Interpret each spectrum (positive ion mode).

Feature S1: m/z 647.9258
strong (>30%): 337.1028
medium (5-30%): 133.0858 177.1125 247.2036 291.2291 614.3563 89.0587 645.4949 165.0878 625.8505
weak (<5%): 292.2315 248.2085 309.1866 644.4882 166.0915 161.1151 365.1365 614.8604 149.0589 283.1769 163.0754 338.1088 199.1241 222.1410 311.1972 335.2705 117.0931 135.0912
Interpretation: Fragments with one fitting formula: 133.0858 C6H13O3+, 89.0587 C4H9O2+. RT = 7.0 min

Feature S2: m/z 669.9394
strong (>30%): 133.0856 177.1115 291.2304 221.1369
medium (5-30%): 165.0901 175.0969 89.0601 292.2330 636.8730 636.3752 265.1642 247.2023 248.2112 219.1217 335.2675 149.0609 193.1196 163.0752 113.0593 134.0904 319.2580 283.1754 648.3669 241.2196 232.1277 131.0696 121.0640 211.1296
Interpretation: Fragments with one fitting formula: 133.0856 C6H13O3+, 89.0601 C4H9O2+. RT = 7.0 min

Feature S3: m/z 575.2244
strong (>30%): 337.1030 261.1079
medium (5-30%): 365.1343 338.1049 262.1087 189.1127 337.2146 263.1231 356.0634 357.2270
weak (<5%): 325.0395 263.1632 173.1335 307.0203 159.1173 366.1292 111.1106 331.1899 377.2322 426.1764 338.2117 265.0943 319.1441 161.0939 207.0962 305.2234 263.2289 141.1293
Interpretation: Ion C31H36NaO9+, likely [M+Na]+ of C31H36O9; structure open. A better scan would help confirm this. Estimated probability 0.71. RT = 6.6 min.
Fragment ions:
  159.1173: C12H15+
  261.1079: C13H18NaO4+
  263.1632: C16H23O3+
  307.0203: C15H8NaO6+
  331.1899: C20H27O4+
  337.1030: C18H18NaO5+
  365.1343: C20H22NaO5+

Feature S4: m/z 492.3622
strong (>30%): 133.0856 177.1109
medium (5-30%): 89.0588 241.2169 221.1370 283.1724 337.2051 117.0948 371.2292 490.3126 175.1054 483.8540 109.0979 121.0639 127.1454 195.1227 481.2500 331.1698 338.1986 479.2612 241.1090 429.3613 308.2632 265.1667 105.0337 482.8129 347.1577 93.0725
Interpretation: Fragments with one fitting formula: 133.0856 C6H13O3+, 89.0588 C4H9O2+. RT = 7.2 min

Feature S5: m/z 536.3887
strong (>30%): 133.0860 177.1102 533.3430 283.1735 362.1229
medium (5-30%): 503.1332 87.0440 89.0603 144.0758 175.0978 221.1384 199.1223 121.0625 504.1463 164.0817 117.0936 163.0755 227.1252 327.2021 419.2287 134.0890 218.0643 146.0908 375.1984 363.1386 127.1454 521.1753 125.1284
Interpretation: Fragments with one fitting formula: 144.0758 C5H10N3O2+, 133.0860 C6H13O3+, 89.0603 C4H9O2+, 87.0440 C4H7O2+. RT = 7.2 min

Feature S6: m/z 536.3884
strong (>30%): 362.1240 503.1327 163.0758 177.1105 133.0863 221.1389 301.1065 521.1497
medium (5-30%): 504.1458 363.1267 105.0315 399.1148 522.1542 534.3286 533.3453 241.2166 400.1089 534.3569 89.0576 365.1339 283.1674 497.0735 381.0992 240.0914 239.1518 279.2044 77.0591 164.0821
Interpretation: Fragments with one fitting formula: 133.0863 C6H13O3+, 77.0591 C3H9O2+. RT = 7.2 min

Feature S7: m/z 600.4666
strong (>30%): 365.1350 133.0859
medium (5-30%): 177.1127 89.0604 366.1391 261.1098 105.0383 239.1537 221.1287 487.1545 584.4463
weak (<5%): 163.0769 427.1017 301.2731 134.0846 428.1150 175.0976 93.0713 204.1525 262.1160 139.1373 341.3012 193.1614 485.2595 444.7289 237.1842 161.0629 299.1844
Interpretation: Composition C30H66NO10+; not identified further. A better scan would help confirm this. Some main peaks are unassigned, so the spectrum may be mixed. RT = 7.1 min

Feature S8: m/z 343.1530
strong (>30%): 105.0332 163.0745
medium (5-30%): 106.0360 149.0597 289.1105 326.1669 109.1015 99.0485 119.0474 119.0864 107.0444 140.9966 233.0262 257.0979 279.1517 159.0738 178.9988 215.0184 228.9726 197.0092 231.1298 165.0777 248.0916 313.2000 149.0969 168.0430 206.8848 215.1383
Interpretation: [M+H]+ of C20H22O5; probably Di(propylene glycol) dibenzoate, CC(COCC(C)OC(=O)c1ccccc1)OC(=O)c1ccccc1 or a near isomer. Estimated probability 0.75. RT = 6.8 min.
Fragment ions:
  105.0332: C7H5O+
  109.1015: C8H13+
  149.0597: C9H9O2+
  163.0745: C10H11O2+
Ranked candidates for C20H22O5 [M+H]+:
  Di(propylene glycol) dibenzoate, CC(COCC(C)OC(=O)c1ccccc1)OC(=O)c1ccccc1: 0.43
  3-(2-benzoyloxypropoxy)propyl benzoate, CC(COCCCOC(=O)c1ccccc1)OC(=O)c1ccccc1: 0.10
  3-(3-benzoyloxypropoxy)propyl benzoate, O=C(OCCCOCCCOC(=O)c1ccccc1)c1ccccc1: 0.08
  2-(2-benzoyloxypropoxy)propyl benzoate, CC(COC(=O)c1ccccc1)OCC(C)OC(=O)c1ccccc1: 0.08
  other: 0.31

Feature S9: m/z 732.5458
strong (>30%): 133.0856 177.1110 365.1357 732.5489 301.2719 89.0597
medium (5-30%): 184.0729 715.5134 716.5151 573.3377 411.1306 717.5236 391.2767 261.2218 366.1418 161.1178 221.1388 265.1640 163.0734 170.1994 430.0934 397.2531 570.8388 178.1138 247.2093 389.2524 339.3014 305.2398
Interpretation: Ion C36H78NO13+, likely [M+NH4]+ of C36H74O13; structure open. Class: Organooxygen compounds. Estimated probability 0.81. RT = 7.1 min.
Fragment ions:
  89.0597: C4H9O2+
  133.0856: C6H13O3+
  177.1110: C8H17O4+
  184.0729: C9H12O4+•
  221.1388: C10H21O5+
  261.2218: C18H29O+
  265.1640: C12H25O6+
  301.2719: C18H37O3+
  389.2524: C20H37O7+
  716.5151: C35H74NO13+ (loss of CH4)
  732.5489: precursor
Ranked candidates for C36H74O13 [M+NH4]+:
  CCCCCCCCCCCCOCCOCCOCCOCCOCCOCCOCCOCCOCCOCCOCCOCCO: 0.48
  CCCCCCCOCCOCCOCCOCCOCCOCCOCCOCCOCCOCCOCCOCCOCCCCC: 0.04
  CCCCCCOCCOCCOCCOCCOCCOCCOCCOCCOCCOCCOCCOCCOCCCCCC: 0.03
  other: 0.45

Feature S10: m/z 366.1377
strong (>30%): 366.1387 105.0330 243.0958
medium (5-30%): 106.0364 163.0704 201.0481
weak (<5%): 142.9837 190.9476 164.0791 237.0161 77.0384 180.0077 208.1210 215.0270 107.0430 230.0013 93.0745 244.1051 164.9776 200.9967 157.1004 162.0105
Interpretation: Ion formula probably C14H24NO10+. Possibly formed in the source. Estimated probability 0.57. RT = 7.1 min.
Fragment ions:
  77.0384: C6H5+
  105.0330: C7H5O+
  366.1387: precursor

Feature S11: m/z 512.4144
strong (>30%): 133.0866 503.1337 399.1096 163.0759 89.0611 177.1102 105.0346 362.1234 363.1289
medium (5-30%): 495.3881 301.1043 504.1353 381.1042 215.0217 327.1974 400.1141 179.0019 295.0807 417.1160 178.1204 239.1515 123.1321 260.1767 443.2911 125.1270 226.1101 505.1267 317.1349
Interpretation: Ion C26H58NO8+, likely [M+NH4]+ of C26H54O8; structure open. Some main peaks are unassigned, so the spectrum may be mixed. RT = 7.2 min

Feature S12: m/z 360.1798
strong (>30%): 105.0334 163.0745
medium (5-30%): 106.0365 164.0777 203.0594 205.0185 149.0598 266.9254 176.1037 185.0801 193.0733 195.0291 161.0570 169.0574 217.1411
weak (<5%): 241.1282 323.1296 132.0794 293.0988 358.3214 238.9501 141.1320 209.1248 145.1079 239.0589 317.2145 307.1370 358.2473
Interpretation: Ion formula probably C20H26NO5+. Estimated probability 0.89. RT = 6.6 min.
Fragment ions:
  105.0334: C7H5O+
  132.0794: C9H10N+
  149.0598: C9H9O2+
  163.0745: C10H11O2+
  185.0801: C9H13O4+
  195.0291: C9H7O5+

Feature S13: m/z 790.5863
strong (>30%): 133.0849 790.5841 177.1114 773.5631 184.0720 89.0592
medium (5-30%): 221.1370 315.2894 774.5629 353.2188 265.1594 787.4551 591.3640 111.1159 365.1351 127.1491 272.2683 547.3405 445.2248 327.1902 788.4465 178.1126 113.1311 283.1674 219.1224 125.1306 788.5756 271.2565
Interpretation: Fragments with one fitting formula: 111.1159 C8H15+, 89.0592 C4H9O2+. RT = 7.2 min

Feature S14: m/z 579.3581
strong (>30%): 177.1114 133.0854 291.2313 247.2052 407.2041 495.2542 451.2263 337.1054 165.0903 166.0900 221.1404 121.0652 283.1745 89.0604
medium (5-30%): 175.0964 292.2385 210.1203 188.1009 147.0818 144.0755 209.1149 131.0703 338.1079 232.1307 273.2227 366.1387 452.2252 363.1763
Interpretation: Fragments with one fitting formula: 144.0755 C5H10N3O2+, 131.0703 C6H11O3+, 121.0652 C8H9O+. RT = 6.9 min

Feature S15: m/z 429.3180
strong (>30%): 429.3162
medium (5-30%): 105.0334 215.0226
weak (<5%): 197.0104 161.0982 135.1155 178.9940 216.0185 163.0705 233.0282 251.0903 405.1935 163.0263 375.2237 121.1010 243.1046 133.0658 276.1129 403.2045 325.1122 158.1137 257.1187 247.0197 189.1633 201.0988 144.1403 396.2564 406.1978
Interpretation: Fragments with one fitting formula: 121.1010 C9H13+. RT = 7.2 min

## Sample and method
Sample origin: Homo sapiens
Instrument: maXis
Study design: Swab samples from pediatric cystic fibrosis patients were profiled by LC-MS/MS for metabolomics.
Method: maXis LC-MS/MS
Clinical group: pediatric cystic fibrosis
Study: Pediatric CF samples
